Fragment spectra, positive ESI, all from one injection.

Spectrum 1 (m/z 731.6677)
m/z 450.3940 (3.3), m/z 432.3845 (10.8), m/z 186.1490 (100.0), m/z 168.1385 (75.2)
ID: Formula candidates: C46H87N2O4+, score 0.29. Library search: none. Retention time: 7.5 min.

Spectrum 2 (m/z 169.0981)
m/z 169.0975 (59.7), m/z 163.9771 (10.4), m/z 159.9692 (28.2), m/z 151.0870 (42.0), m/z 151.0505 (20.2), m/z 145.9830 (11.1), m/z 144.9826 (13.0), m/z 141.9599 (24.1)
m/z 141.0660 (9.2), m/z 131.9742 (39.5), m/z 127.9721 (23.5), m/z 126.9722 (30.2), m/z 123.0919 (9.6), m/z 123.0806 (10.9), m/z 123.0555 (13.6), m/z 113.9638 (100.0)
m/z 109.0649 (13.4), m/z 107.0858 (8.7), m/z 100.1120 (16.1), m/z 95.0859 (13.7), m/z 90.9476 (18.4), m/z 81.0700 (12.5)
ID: Precursor loses H2O to 151.0870, C2H6O to 123.0555. By mass alone: 141.0660 C6H9N2O2+, 123.0919 C7H11N2+, 107.0858 C8H11+, 95.0859 C7H11+, 81.0700 C6H9+. No confident formula. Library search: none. Retention time: 0.5 min.

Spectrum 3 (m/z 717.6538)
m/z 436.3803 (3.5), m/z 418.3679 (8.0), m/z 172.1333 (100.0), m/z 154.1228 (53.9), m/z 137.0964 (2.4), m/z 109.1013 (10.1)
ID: By mass alone: 109.1013 C8H13+. Formula candidates: C45H85N2O4+, score 0.30. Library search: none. Retention time: 6.3 min.

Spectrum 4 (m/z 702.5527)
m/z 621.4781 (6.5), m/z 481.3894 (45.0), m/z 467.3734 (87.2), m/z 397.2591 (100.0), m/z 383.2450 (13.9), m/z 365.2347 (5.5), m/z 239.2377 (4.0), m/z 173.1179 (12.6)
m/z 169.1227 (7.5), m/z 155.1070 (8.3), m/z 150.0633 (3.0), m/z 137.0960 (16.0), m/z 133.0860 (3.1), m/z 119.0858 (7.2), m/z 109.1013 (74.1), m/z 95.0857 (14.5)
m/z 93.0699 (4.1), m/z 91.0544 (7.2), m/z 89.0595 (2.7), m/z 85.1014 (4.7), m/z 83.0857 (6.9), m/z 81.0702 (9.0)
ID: C39H76NO9+; most likely C39H72O9 as [M+NH4]+. No structure assigned. (p = 0.92). Retention time: 6.8 min.
Assigned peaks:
  481.3894 C29H53O5+
  467.3734 C28H51O5+
  383.2450 C21H35O6+
  173.1179 C9H17O3+
  169.1227 C10H17O2+
  155.1070 C9H15O2+
  137.0960 C9H13O+
  119.0858 C9H11+
  109.1013 C8H13+
  95.0857 C7H11+
  93.0699 C7H9+
  91.0544 C7H7+
  85.1014 C6H13+
  83.0857 C6H11+
  81.0702 C6H9+

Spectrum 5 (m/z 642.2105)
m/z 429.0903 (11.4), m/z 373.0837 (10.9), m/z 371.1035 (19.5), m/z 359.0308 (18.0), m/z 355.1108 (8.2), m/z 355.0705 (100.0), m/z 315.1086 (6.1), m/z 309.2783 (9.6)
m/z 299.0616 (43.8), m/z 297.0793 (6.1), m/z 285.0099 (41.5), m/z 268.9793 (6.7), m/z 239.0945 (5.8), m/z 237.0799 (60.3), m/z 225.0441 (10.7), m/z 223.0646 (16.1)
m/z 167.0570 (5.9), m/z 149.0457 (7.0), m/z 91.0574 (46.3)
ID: Reads as siloxane background ion. (p = 0.95). Retention time: 6.9 min.

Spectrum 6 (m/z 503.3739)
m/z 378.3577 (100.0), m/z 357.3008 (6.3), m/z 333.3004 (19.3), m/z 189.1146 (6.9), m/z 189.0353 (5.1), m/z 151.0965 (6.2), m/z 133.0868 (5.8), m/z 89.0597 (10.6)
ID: By mass alone: 133.0868 C6H13O3+, 89.0597 C4H9O2+. No confident formula. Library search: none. Retention time: 6.2 min.

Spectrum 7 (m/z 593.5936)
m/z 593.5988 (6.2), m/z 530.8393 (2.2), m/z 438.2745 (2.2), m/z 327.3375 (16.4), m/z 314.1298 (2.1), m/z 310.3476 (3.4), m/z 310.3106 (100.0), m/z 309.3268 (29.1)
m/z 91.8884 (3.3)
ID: Likely CCCCCCCCCCCCCCCCCC(=O)NCCNC(=O)CCCCCCCCCCCCCCCCC or a close isomer (C38H76N2O2, [M+H]+). (p = 0.74). Retention time: 6.5 min.
Assigned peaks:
  593.5988 precursor
  327.3375 C20H43N2O+
  310.3106 C20H40NO+
  309.3268 C20H41N2+
Possible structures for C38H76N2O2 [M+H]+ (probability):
  CCCCCCCCCCCCCCCCCC(=O)NCCNC(=O)CCCCCCCCCCCCCCCCC 0.74
  none of these 0.26

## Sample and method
Instrument: Q Exactive
Study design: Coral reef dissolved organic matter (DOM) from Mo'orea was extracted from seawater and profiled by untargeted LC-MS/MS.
This injection: method: Q Exactive LC-MS/MS, PPL extract; run type: blank
Data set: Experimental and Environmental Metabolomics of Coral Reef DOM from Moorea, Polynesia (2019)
